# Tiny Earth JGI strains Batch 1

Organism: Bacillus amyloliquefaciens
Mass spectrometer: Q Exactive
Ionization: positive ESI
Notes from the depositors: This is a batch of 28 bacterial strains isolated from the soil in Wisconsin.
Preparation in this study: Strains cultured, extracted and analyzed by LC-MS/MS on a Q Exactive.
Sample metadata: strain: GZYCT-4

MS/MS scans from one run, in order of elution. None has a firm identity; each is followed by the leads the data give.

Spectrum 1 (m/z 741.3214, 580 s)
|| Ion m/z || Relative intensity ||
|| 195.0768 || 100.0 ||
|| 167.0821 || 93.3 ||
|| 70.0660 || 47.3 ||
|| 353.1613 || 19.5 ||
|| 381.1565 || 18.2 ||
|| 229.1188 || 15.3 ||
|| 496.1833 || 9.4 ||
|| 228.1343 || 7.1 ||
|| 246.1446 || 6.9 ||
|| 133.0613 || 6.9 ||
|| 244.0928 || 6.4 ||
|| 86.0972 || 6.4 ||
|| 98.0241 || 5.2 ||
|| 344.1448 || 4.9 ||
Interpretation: By mass alone: 167.0821 C8H11N2O2+, 98.0241 C4H4NO2+, 86.0972 C5H12N+.

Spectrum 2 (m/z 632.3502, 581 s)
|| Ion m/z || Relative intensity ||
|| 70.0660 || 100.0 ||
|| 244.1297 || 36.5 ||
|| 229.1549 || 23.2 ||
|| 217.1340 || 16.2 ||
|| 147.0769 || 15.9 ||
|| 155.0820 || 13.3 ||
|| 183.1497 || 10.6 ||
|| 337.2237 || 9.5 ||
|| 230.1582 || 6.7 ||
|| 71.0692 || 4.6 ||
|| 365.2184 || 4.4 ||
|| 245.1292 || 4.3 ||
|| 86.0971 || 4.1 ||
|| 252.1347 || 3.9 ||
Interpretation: By mass alone: 155.0820 C7H11N2O2+, 147.0769 C5H11N2O3+.

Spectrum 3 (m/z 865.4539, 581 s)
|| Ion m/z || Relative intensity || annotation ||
|| 70.0660 || 100.0 || C4H8N+ ||
|| 278.1502 || 70.4 || C14H20N3O3+ ||
|| 544.2820 || 52.7 ||  ||
|| 391.2344 || 34.6 ||  ||
|| 599.3204 || 32.3 ||  ||
|| 86.0972 || 28.7 || C5H12N+ ||
|| 296.1616 || 27.6 || C14H22N3O4+ ||
|| 419.2305 || 12.1 ||  ||
|| 698.3870 || 12.0 ||  ||
|| 211.1451 || 11.5 ||  ||
|| 268.1658 || 11.4 || C13H22N3O3+ ||
|| 155.1188 || 9.2 || C8H15N2O+ ||
|| 507.2340 || 8.7 ||  ||
|| 817.6895 || 8.0 ||  ||
Interpretation: Ion formula probably C40H65N8O11S+.

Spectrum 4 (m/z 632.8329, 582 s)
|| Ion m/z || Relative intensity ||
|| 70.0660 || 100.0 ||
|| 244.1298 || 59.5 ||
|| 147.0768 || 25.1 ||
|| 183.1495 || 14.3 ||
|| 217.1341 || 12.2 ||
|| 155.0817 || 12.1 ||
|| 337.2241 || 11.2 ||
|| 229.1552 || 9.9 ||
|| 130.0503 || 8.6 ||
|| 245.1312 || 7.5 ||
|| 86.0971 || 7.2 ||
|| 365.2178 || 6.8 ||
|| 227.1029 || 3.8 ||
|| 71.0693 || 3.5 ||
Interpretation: By mass alone: 155.0817 C7H11N2O2+, 147.0768 C5H11N2O3+, 130.0503 C5H8NO3+, 86.0971 C5H12N+.

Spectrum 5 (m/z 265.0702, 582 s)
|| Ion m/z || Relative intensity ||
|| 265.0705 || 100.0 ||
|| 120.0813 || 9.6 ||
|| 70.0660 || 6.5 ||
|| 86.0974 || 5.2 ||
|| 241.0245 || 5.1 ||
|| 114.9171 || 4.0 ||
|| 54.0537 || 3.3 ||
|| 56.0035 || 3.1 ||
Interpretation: The ion is C12H10N4NaO2+. Another ion of the same compound would help confirm this.

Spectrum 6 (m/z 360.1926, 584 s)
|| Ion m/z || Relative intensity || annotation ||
|| 70.0660 || 100.0 || C4H8N+ ||
|| 263.1395 || 43.9 || C14H19N2O3+ (loss of C5H7NO) ||
|| 217.1341 || 36.6 || C13H17N2O+ ||
|| 360.1917 || 30.7 || C19H26N3O4+ (precursor) ||
|| 245.1297 || 16.4 || C14H17N2O2+ ||
|| 342.0558 || 14.6 ||  ||
|| 116.0711 || 14.4 || C5H10NO2+ ||
|| 120.0813 || 9.4 || C8H10N+ ||
|| 239.0280 || 8.8 ||  ||
|| 241.0434 || 3.7 ||  ||
|| 98.0607 || 3.3 ||  ||
|| 110.0720 || 2.7 ||  ||
|| 91.0551 || 2.6 ||  ||
|| 295.2941 || 2.6 ||  ||
Interpretation: [M+H]+ of C19H25N3O4; a weak lead is Pro-Pro-Phe, O=C(O)C(Cc1ccccc1)NC(=O)C1CCCN1C(=O)C1CCCN1 or something close to it. Class: Polypeptides.
Structure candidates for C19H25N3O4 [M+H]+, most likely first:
- Pro-Pro-Phe, O=C(O)C(Cc1ccccc1)NC(=O)C1CCCN1C(=O)C1CCCN1 0.34
- Pro-Phe-Pro, O=C(NC(Cc1ccccc1)C(=O)N1CCCC1C(=O)O)C1CCCN1 0.04
- none of these 0.62

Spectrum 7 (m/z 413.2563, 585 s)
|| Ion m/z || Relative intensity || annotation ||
|| 70.0660 || 100.0 || C4H8N+ ||
|| 174.1285 || 32.6 || C12H16N+ ||
|| 72.0816 || 25.4 || C4H10N+ ||
|| 169.1339 || 22.8 || C9H17N2O+ ||
|| 217.1342 || 20.4 || C13H17N2O+ ||
|| 197.1290 || 20.1 || C10H17N2O2+ ||
|| 314.1873 || 19.5 || C18H24N3O2+ (loss of C5H9NO) ||
|| 271.1812 || 19.4 || C17H23N2O+ ||
|| 147.1131 || 19.1 || C6H15N2O2+ ||
|| 130.0866 || 14.1 || C6H12NO2+ ||
|| 86.0971 || 12.9 || C5H12N+ ||
|| 116.0712 || 12.7 || C5H10NO2+ ||
|| 120.0815 || 12.7 || C8H10N+ ||
|| 136.0759 || 5.8 || C8H10NO+ ||
Interpretation: Ion formula probably C23H33N4O3+.

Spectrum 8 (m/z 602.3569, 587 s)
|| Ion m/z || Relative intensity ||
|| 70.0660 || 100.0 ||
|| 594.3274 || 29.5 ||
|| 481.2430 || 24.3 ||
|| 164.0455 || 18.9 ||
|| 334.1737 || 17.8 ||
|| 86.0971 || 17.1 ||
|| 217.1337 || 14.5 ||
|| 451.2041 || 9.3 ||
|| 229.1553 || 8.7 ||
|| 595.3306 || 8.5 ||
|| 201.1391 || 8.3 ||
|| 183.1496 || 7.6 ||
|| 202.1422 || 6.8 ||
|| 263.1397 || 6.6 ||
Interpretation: By mass alone: 86.0971 C5H12N+. Often a marker: 86.0971 (leucine or isoleucine immonium); isomers are possible.

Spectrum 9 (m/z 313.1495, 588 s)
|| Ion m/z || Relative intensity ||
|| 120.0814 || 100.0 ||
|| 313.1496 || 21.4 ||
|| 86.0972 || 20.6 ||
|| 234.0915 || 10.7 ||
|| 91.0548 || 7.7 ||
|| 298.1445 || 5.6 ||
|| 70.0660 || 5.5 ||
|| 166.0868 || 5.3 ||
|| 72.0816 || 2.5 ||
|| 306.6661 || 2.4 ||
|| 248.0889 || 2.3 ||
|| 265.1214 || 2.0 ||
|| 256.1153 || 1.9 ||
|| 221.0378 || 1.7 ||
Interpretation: By mass alone: 166.0868 C9H12NO2+, 120.0814 C8H10N+, 91.0548 C7H7+, 86.0972 C5H12N+. Often a marker: 120.0814 (phenylalanine immonium), 86.0972 (leucine or isoleucine immonium); isomers are possible.

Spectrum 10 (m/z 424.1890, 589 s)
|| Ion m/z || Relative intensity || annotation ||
|| 424.1887 || 100.0 || C18H31N3NaO5S+ (precursor) ||
|| 311.1043 || 99.8 || C12H20N2NaO4S+ ||
|| 214.0512 || 31.1 ||  ||
|| 70.0660 || 17.1 || C4H8N+ ||
|| 86.0971 || 11.3 || C5H12N+ ||
|| 116.0711 || 9.7 || C5H10NO2+ ||
|| 120.0814 || 7.2 || C8H10N+ ||
|| 138.0528 || 5.8 || C5H9NNaO2+ ||
|| 72.0816 || 2.8 ||  ||
|| 293.0934 || 2.4 ||  ||
|| 110.0720 || 1.9 ||  ||
|| 251.1371 || 1.9 ||  ||
|| 118.0869 || 1.7 ||  ||
|| 133.9134 || 1.7 ||  ||
Interpretation: Likely formula C18H31N3O5S ([M+Na]+, ion C18H31N3NaO5S+). Class: Carboxylic acids and derivatives.

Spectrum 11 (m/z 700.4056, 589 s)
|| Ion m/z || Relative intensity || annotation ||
|| 70.0660 || 100.0 || C4H8N+ ||
|| 391.1982 || 49.0 || C19H27N4O5+ ||
|| 226.1193 || 40.4 || C10H16N3O3+ ||
|| 183.1500 || 21.0 || C10H19N2O+ ||
|| 276.1348 || 15.7 || C14H18N3O3+ ||
|| 211.1447 || 15.3 || C11H19N2O2+ ||
|| 115.0873 || 14.3 || C5H11N2O+ ||
|| 700.4034 || 13.1 || C35H54N7O8+ (precursor) ||
|| 198.1242 || 12.4 || C9H16N3O2+ ||
|| 72.0816 || 11.0 || C4H10N+ ||
|| 277.1191 || 10.2 || C14H17N2O4+ ||
|| 86.0970 || 5.5 || C5H12N+ ||
|| 374.1712 || 5.1 ||  ||
|| 84.0816 || 4.0 || C5H10N+ ||
Interpretation: Likely formula C35H53N7O8 ([M+H]+, ion C35H54N7O8+).

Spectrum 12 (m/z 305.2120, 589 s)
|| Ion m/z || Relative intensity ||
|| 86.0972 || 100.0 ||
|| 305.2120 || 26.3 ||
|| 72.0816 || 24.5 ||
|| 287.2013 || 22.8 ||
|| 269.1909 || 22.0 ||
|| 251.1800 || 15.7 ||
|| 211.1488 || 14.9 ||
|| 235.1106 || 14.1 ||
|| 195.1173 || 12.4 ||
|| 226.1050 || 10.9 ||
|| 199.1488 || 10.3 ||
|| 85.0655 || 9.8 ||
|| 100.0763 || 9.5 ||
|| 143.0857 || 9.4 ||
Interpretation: Neutral losses: H2O to 287.2013, 2 H2O to 269.1909, 3 H2O to 251.1800. By mass alone: 143.0857 C11H11+, 100.0763 C5H10NO+, 86.0972 C5H12N+, 85.0655 C5H9O+. Often a marker: 86.0972 (leucine or isoleucine immonium); isomers are possible.

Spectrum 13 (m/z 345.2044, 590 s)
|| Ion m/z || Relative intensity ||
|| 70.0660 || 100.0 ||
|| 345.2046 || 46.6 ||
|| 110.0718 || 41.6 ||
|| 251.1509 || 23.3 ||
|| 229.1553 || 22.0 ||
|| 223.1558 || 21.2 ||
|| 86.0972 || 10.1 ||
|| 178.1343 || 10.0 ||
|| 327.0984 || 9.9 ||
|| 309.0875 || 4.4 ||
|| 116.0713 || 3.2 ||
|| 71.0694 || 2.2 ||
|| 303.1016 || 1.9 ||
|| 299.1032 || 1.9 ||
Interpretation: By mass alone: 110.0718 C5H8N3+, 86.0972 C5H12N+. Often a marker: 110.0718 (histidine immonium); isomers are possible.

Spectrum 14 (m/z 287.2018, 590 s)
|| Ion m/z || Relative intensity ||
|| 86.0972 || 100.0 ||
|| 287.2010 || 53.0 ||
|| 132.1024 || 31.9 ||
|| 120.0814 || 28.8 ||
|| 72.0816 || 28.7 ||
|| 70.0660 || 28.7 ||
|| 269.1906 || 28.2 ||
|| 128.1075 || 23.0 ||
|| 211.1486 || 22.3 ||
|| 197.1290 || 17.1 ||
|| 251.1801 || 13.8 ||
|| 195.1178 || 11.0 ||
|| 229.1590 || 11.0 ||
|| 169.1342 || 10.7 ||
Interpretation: Neutral losses: H2O to 269.1906, 2 H2O to 251.1801. By mass alone: 86.0972 C5H12N+. Often a marker: 86.0972 (leucine or isoleucine immonium); isomers are possible.

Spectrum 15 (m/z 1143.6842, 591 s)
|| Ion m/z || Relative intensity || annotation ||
|| 572.3461 || 100.0 ||  ||
|| 473.2770 || 81.8 ||  ||
|| 169.1341 || 36.8 || C9H17N2O+ ||
|| 197.1290 || 34.9 || C10H17N2O2+ ||
|| 376.2237 || 25.9 || C20H30N3O4+ ||
|| 217.1341 || 25.7 || C13H17N2O+ ||
|| 245.1291 || 20.5 || C14H17N2O2+ ||
|| 120.0813 || 18.3 || C8H10N+ ||
|| 279.1705 || 8.6 || C15H23N2O3+ ||
|| 126.0556 || 8.4 || C6H8NO2+ ||
|| 98.0607 || 7.4 || C5H8NO+ ||
|| 360.1935 || 6.5 ||  ||
|| 342.1822 || 3.2 ||  ||
|| 195.1133 || 2.9 ||  ||
Interpretation: The ion is C60H91N10O12+. Class: Polypeptides.

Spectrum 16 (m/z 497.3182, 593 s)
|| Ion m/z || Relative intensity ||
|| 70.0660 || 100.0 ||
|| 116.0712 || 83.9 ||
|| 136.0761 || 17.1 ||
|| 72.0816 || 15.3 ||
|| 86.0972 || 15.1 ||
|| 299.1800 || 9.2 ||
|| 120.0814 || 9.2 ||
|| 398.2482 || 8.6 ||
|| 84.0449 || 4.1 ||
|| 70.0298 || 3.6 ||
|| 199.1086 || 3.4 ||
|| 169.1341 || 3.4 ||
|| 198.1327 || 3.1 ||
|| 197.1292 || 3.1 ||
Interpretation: By mass alone: 136.0761 C8H10NO+, 120.0814 C8H10N+, 116.0712 C5H10NO2+, 86.0972 C5H12N+. Often a marker: 136.0761 (tyrosine immonium), 86.0972 (leucine or isoleucine immonium); isomers are possible.

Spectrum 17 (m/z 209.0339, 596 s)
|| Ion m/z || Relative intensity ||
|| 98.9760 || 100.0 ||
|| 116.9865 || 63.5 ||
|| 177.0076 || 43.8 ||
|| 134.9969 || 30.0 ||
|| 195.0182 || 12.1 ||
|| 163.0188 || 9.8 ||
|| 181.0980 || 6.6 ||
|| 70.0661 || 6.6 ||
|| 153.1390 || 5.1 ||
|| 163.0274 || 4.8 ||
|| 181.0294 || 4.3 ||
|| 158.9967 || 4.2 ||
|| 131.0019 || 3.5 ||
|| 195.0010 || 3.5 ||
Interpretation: Likely calcium adduct ion: CaC5H13O6+.

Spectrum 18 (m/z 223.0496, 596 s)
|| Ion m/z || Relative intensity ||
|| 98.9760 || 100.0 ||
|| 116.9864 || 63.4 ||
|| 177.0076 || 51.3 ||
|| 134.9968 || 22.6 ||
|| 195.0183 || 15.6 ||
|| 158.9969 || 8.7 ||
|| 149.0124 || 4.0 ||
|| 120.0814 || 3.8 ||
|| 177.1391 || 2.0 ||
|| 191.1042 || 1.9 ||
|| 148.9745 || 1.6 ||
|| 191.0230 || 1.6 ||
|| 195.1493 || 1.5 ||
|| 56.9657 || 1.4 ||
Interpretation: Likely calcium adduct ion: CaC6H15O6+.

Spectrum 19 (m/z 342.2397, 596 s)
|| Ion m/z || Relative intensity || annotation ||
|| 229.1552 || 100.0 || C11H21N2O3+ ||
|| 140.1438 || 61.8 || C9H18N+ ||
|| 86.0971 || 60.0 || C5H12N+ ||
|| 70.0660 || 59.3 || C4H8N+ ||
|| 183.1497 || 30.7 || C10H19N2O+ ||
|| 342.2406 || 27.5 || C17H32N3O4+ (precursor) ||
|| 197.1652 || 25.0 || C11H21N2O+ ||
|| 158.0841 || 20.9 || C10H10N2+• ||
|| 84.0815 || 20.5 || C5H10N+ ||
|| 225.1601 || 19.7 || C12H21N2O2+ ||
|| 120.0813 || 17.6 || C8H10N+ ||
|| 183.0591 || 16.6 ||  ||
|| 211.1081 || 16.5 || C10H15N2O3+ ||
|| 72.0816 || 15.6 || C4H10N+ ||
Interpretation: Likely formula C17H31N3O4 ([M+H]+, ion C17H32N3O4+). Class: Carboxylic acids and derivatives.

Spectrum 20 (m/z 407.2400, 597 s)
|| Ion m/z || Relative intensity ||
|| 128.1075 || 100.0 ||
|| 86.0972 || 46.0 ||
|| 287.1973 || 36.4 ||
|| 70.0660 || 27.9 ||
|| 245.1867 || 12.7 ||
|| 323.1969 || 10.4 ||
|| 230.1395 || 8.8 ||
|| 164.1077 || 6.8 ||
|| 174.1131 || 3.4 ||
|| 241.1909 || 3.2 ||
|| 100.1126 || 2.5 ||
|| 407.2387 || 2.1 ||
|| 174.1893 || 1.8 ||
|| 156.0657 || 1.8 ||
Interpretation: Formula candidates: C18H35N2O8+ (76% of fragment height). Assuming C18H35N2O8+: fragments: 323.1969 C17H27N2O4+, 287.1973 C14H27N2O4+, 245.1867 C12H25N2O3+, 230.1395 C11H20NO4+, 164.1077 C10H14NO+, 128.1075 C7H14NO+, 86.0972 C5H12N+, 70.0660 C4H8N+. Neutral losses: C6H10O5 to 245.1867.

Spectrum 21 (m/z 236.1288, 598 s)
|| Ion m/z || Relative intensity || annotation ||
|| 120.0814 || 100.0 || C8H10N+ ||
|| 84.0815 || 52.1 || C5H10N+ ||
|| 166.0868 || 36.5 || C9H12NO2+ (loss of C4H6O) ||
|| 84.0452 || 33.8 || C4H6NO+ ||
|| 185.0716 || 32.3 ||  ||
|| 213.0666 || 16.1 ||  ||
|| 102.0556 || 14.5 || C4H8NO2+ ||
|| 130.0504 || 12.1 || C5H8NO3+ ||
|| 148.0818 || 11.3 ||  ||
|| 212.0824 || 10.7 ||  ||
|| 186.0752 || 7.4 ||  ||
|| 167.0610 || 5.0 ||  ||
|| 214.0696 || 4.4 ||  ||
|| 148.0611 || 4.4 ||  ||
Interpretation: [M+H]+ of C13H17NO3; a weak lead is Phe-C4:0, CCCC(=O)NC(Cc1ccccc1)C(=O)O or something close to it. The call may need more than this one scan.
Structure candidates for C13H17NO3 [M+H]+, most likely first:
- Phe-C4:0, CCCC(=O)NC(Cc1ccccc1)C(=O)O 0.38
- 2-(2-methylpropanoylamino)-3-phenylpropanoic acid, CC(C)C(=O)NC(Cc1ccccc1)C(=O)O 0.13
- none of these 0.49

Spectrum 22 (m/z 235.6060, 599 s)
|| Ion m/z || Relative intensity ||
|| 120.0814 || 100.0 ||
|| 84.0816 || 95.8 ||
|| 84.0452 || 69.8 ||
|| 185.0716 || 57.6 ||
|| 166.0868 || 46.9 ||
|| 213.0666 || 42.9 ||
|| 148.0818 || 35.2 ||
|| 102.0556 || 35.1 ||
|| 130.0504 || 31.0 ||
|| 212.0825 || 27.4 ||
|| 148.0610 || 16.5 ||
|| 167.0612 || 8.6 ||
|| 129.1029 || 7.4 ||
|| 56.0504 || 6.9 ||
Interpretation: Not annotated.

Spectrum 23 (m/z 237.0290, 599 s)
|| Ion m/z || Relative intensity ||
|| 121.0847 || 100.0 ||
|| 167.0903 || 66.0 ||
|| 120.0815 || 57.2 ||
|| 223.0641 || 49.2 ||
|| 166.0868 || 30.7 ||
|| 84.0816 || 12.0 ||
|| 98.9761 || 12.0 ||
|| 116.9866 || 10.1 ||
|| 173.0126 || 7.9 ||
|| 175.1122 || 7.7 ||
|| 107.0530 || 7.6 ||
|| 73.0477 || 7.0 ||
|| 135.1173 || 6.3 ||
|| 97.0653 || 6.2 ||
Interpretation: Unknown.

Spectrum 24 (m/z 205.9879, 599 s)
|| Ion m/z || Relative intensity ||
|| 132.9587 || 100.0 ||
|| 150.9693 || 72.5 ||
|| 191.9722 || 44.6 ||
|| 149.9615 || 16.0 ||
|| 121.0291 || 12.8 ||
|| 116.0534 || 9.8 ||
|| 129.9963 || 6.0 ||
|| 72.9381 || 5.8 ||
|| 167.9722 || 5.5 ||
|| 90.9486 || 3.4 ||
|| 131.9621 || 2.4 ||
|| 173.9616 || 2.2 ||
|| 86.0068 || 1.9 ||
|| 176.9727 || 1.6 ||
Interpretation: Reads as inorganic or metal-containing ion.

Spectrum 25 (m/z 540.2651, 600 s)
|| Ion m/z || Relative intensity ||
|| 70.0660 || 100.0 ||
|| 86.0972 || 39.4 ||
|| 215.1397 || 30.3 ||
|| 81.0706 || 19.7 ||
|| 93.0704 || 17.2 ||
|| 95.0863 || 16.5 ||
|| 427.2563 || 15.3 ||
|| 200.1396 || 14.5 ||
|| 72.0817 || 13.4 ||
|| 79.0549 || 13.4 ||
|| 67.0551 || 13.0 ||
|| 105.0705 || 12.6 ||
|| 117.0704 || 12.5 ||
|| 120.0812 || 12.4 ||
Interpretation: By mass alone: 120.0812 C8H10N+, 117.0704 C9H9+, 105.0705 C8H9+, 95.0863 C7H11+, 93.0704 C7H9+, 86.0972 C5H12N+, 81.0706 C6H9+, 79.0549 C6H7+. Often a marker: 86.0972 (leucine or isoleucine immonium); isomers are possible.

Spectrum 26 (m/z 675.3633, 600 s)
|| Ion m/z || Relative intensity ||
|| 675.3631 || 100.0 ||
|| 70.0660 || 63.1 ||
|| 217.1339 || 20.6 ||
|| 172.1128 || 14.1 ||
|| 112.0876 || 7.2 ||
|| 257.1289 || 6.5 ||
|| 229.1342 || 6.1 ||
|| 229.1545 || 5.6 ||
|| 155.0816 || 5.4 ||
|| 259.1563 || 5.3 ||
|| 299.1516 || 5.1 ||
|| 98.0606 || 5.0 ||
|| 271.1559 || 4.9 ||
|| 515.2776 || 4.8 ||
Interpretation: By mass alone: 172.1128 C12H14N+, 155.0816 C7H11N2O2+, 112.0876 C5H10N3+, 98.0606 C5H8NO+.

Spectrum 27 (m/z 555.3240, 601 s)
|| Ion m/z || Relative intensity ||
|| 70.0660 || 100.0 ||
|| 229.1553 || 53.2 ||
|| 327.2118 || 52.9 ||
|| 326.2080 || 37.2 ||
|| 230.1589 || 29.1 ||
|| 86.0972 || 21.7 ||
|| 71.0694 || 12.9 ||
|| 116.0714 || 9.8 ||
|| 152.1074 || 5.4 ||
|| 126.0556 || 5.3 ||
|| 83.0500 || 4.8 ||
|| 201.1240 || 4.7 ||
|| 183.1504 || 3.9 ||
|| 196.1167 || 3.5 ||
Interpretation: Likely formula C26H43N5O8 ([M+H]+, ion C26H44N5O8+). Class: Polypeptides. The selected precursor is its M+1 isotope peak.

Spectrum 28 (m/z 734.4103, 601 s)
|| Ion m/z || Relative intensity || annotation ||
|| 70.0660 || 100.0 || C4H8N+ ||
|| 413.2408 || 52.2 ||  ||
|| 86.0972 || 22.3 || C5H12N+ ||
|| 316.1874 || 18.8 || C14H26N3O5+ ||
|| 395.2293 || 8.0 ||  ||
|| 314.1722 || 6.9 || C14H24N3O5+ ||
|| 294.1823 || 6.0 || C15H24N3O3+ ||
|| 219.1341 || 5.5 || C9H19N2O4+ ||
|| 278.1520 || 5.2 ||  ||
|| 244.1302 || 5.2 || C10H18N3O4+ ||
|| 306.8380 || 5.1 ||  ||
|| 618.8627 || 5.1 ||  ||
|| 488.2518 || 4.8 ||  ||
|| 617.6535 || 4.8 ||  ||
Interpretation: Ion formula probably C35H56N7O10+.

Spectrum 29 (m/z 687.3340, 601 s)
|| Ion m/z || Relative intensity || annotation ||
|| 70.0660 || 100.0 || C4H8N+ ||
|| 229.1553 || 45.4 || C11H21N2O3+ ||
|| 212.1039 || 12.7 || C9H14N3O3+ ||
|| 167.0819 || 12.1 || C8H11N2O2+ ||
|| 86.0971 || 7.1 || C5H12N+ ||
|| 217.0830 || 6.9 || C8H13N2O5+ ||
|| 183.1499 || 6.5 || C10H19N2O+ ||
|| 120.0817 || 6.4 || C8H10N+ ||
|| 440.2501 || 5.8 || C19H38NO10+ ||
|| 298.8014 || 4.1 ||  ||
|| 171.0770 || 4.0 ||  ||
|| 435.0092 || 3.9 ||  ||
|| 182.9755 || 3.5 ||  ||
|| 326.1699 || 3.5 ||  ||
Interpretation: Ion formula probably C28H47N8O12+.
